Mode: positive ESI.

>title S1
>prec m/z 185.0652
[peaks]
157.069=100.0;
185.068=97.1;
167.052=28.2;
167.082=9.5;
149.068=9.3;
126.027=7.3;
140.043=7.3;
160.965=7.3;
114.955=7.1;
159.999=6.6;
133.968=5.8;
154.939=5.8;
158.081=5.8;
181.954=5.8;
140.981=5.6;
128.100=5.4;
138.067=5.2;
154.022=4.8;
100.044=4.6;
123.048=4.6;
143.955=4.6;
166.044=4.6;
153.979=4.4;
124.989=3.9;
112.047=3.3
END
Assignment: Ion formula C6H9N4O3+; adduct and structure open. May be an in-source fragment. Eluted at 0.4 min.

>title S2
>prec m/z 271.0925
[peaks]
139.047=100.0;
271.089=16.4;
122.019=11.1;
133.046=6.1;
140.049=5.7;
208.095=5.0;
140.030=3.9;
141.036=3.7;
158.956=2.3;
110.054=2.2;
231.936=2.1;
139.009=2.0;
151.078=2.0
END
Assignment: Likely formula C11H14N2O6 ([M+H]+, ion C11H15N2O6+). Eluted at 0.5 min.
Chance of each structure for C11H14N2O6 [M+H]+: 1 Beta-ribofuranosylpyridin-4-one 3-carboxamide, NC(=O)c1cn(C2OC(CO)C(O)C2O)ccc1=O, p=13% | NC(=O)c1cccn(C2OC(CO)C(O)C2O)c1=O, p=6% | none of these, p=81%

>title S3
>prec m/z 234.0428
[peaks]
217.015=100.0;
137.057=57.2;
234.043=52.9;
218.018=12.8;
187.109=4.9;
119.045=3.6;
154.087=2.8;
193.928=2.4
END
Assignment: Ion formula C8H12NO5S+; adduct and structure open. This scan alone may not settle the call. Eluted at 0.4 min.
Peaks: 234.043 C8H12NO5S+ (precursor) | 217.015 C8H9O5S+ (NH3 lost)

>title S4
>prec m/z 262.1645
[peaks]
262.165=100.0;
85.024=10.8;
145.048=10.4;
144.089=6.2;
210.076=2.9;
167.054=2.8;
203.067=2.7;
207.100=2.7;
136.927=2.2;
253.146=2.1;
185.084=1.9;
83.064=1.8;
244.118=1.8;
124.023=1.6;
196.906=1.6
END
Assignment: Ion formula probably C12H24NO5+. This scan alone may not settle the call. Eluted at 0.5 min.

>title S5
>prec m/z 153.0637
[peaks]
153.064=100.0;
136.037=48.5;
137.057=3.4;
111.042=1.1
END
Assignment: Ion formula probably C5H10N2NaO2+. This scan alone may not settle the call. Eluted at 0.4 min.
Peaks: 153.064 C5H10N2NaO2+ (precursor) | 136.037 C5H7NNaO2+ (NH3 lost)

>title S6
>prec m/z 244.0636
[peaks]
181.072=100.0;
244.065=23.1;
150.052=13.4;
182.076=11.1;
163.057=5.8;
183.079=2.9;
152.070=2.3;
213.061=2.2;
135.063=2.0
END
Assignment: Candidate ion formulas, none certain: C10H14NO4S+ (score 0.43, explains 62%). Eluted at 0.5 min.

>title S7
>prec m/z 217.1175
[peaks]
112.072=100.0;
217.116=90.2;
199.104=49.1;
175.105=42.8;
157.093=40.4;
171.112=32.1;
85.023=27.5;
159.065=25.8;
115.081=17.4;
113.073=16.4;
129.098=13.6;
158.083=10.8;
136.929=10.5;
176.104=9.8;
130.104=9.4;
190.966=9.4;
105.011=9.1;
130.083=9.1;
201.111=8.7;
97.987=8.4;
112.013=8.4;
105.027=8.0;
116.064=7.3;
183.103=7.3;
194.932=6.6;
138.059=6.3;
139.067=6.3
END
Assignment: Ion formula C9H17N2O4+; adduct and structure open. This scan alone may not settle the call. Eluted at 0.5 min.

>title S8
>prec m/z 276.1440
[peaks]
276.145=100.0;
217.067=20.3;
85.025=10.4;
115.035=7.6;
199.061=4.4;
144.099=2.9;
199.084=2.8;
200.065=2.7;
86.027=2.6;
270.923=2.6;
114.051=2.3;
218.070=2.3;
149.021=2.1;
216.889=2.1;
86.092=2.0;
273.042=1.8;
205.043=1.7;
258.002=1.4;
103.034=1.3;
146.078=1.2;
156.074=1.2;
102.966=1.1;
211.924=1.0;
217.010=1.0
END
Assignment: A weak lead: CAR 5:1;O2, C12H21NO6, [M+H]+. Eluted at 0.4 min.

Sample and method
Sample origin: Homo sapiens
Acquired on: maXis
Clinical group: healthy
Material: urine
Project: DrugMetabolism
